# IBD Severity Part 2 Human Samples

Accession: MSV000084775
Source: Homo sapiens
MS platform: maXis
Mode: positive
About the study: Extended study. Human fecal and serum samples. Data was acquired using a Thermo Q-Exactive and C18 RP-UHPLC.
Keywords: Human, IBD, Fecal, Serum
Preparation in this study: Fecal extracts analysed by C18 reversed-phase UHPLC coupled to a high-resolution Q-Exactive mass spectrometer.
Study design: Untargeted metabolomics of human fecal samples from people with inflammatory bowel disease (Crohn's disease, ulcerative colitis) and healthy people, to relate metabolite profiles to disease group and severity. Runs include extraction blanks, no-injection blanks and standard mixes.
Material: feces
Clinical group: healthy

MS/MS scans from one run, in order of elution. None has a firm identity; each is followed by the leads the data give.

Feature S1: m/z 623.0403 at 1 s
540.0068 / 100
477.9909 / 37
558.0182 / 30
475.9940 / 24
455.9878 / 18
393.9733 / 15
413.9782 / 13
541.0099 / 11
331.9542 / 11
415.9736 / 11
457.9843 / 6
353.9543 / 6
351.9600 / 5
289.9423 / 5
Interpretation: Reads as inorganic or metal-containing ion. This scan alone may not settle the call. (p = 0.75)

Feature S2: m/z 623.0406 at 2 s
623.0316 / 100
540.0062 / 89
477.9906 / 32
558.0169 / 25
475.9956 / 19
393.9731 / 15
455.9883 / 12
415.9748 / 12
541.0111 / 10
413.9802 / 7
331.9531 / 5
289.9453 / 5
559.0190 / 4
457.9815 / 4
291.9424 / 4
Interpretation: Reads as inorganic or metal-containing ion. This scan alone may not settle the call. (p = 0.71)

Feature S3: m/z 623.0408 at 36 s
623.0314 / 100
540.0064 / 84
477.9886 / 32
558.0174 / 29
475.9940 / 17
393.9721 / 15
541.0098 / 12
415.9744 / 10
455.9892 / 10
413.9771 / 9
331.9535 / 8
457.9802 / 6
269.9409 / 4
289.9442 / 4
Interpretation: Reads as inorganic or metal-containing ion. This scan alone may not settle the call. (p = 0.69)

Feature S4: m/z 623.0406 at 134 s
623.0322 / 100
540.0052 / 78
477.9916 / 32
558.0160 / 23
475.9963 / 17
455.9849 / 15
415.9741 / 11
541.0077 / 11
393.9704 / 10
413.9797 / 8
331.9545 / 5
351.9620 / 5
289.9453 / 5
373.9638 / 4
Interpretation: Reads as inorganic or metal-containing ion. This scan alone may not settle the call. (p = 0.76)

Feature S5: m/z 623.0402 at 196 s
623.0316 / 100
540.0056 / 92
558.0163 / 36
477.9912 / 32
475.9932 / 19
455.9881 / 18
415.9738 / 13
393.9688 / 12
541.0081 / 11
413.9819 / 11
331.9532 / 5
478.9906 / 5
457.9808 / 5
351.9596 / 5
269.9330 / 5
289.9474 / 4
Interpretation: Reads as inorganic or metal-containing ion. This scan alone may not settle the call. (p = 0.75)

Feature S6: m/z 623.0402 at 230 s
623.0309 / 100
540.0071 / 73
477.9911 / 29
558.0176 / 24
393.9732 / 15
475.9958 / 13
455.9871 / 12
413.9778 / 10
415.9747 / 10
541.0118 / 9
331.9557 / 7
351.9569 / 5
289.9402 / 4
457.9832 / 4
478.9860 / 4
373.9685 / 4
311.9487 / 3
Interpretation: Reads as inorganic or metal-containing ion. This scan alone may not settle the call. (p = 0.77)

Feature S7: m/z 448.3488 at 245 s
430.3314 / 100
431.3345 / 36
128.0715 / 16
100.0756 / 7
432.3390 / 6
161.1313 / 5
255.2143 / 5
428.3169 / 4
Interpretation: Ion formula C27H46NO4+; adduct and structure open. This scan alone may not settle the call. (p = 0.95).
Peak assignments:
430.3314 = C27H44NO3+ loss of H2O
161.1313 = C12H17+
128.0715 = C6H10NO2+
100.0756 = C5H10NO+

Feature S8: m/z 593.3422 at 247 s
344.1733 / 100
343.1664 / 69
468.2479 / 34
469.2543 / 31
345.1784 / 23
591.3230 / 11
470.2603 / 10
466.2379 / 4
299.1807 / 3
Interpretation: C33H45N4O6+; most likely C33H44N4O6 as [M+H]+. No structure assigned. (p = 0.88).
Peak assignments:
469.2543 = C28H37O6+
466.2379 = C31H32NO3+
344.1733 = C22H22N3O+
Possible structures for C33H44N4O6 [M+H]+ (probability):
0.12 CCC1=C(C)C(=O)NC1CC1=NC(=Cc2[nH]c(CC3NC(=O)C(CC)C3C)c(C)c2CCC(=O)O)C(CCC(=O)O)=C1C (in silico)
0.04 CCC=C(C)C(Cc1[nH]c(C=C2N=C(CC3NC(=O)C(C)=C3CC)C(C)=C2CCC(=O)O)c(CCC(=O)O)c1C)NC=O
0.84 not listed

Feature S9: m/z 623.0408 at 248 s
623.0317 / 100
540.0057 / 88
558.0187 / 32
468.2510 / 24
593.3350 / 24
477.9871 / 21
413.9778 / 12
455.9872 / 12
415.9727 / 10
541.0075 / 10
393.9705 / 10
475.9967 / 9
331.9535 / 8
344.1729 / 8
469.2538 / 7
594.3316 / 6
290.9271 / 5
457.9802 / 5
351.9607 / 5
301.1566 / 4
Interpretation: Reads as inorganic or metal-containing ion. This scan alone may not settle the call. (p = 0.76)

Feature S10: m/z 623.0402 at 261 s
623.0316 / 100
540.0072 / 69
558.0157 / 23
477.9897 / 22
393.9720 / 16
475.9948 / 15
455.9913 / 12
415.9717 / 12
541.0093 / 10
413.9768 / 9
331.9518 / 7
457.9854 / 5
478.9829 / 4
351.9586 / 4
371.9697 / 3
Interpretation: Reads as inorganic or metal-containing ion. This scan alone may not settle the call. (p = 0.76)

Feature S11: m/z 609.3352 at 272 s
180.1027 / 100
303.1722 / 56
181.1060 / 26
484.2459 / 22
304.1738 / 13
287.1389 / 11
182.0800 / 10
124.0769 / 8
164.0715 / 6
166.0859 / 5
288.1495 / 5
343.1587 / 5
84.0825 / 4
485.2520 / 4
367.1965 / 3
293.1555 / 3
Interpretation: C33H45N4O7+; most likely C33H44N4O7 as [M+H]+. No structure assigned. Class: Tetrapyrroles and derivatives. (p = 0.86).
Peak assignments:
343.1587 = C14H23N4O6+
288.1495 = C19H18N3+
182.0800 = C9H12NO3+
180.1027 = C10H14NO2+
166.0859 = C9H12NO2+
164.0715 = C9H10NO2+
124.0769 = C7H10NO+
Possible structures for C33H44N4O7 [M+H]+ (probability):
0.30 CCC1=C(C)C(Cc2[nH]c(Cc3[nH]c(CC4NC(=O)C(C)=C4CCO)c(C)c3CCC(=O)O)c(CCC(=O)O)c2C)NC1=O
0.04 CC=C1C(=O)NC(Cc2[nH]c(Cc3[nH]c(=CC4NC(=O)C(C)C4CC)c(=CO)c3CCC(=O)O)c(CCC(=O)O)c2C)C1C
0.04 CCC1C(=O)NC(Cc2[nH]c(Cc3[nH]c(C=C4NC(=O)C(C)C4CC)c(C)c3CCC(=O)O)c(CCC(=O)O)c2C)C1=CO
0.62 not listed

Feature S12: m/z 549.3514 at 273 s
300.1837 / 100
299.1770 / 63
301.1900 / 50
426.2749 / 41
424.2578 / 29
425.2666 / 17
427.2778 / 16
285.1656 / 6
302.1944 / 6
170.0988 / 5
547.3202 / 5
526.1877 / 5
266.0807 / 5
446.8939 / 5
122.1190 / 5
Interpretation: C32H45N4O4+; most likely C32H44N4O4 as [M+H]+. No structure assigned. This scan alone may not settle the call. (p = 0.78).
Peak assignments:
425.2666 = C27H37O4+
266.0807 = C16H12NO3+

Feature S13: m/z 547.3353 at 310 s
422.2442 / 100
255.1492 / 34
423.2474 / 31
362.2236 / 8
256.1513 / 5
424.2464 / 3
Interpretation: C32H43N4O4+; most likely C32H42N4O4 as [M+H]+. No structure assigned. (p = 0.80).
Peak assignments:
362.2236 = C23H28N3O+
255.1492 = C16H19N2O+

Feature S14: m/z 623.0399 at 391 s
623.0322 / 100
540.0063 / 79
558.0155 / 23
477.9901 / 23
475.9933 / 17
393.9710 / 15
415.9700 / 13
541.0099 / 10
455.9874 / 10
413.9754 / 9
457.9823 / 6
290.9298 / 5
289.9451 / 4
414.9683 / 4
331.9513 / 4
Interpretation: Reads as inorganic or metal-containing ion. This scan alone may not settle the call. (p = 0.73)

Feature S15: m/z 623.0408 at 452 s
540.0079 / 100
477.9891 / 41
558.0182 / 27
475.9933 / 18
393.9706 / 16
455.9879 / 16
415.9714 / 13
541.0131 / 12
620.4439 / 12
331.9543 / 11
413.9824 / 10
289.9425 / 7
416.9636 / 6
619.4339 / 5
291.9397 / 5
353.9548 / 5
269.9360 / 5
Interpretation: Reads as inorganic or metal-containing ion. This scan alone may not settle the call. (p = 0.75)

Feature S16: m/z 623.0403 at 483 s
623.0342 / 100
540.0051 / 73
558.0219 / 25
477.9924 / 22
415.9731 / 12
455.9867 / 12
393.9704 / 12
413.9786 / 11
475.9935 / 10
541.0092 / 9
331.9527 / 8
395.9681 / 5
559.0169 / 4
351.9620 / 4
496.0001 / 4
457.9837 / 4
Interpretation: Reads as inorganic or metal-containing ion. This scan alone may not settle the call. (p = 0.78)

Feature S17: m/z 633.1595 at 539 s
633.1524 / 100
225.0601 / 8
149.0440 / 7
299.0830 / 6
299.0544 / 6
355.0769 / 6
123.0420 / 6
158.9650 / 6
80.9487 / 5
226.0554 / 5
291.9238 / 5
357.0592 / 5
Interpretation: Reads as siloxane background ion. This scan alone may not settle the call. (p = 0.92)

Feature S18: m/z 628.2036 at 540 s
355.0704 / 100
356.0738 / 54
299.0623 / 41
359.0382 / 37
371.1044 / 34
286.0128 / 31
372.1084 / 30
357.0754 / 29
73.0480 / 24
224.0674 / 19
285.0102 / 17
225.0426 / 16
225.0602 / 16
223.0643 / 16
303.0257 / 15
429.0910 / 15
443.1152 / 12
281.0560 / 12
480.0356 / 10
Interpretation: Reads as siloxane background ion. This scan alone may not settle the call. (p = 0.91)

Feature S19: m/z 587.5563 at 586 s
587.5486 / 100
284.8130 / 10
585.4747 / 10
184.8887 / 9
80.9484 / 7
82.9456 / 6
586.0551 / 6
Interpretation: Ion formula C36H72N2NaO2+; adduct and structure open. This ion alone may not settle the call.
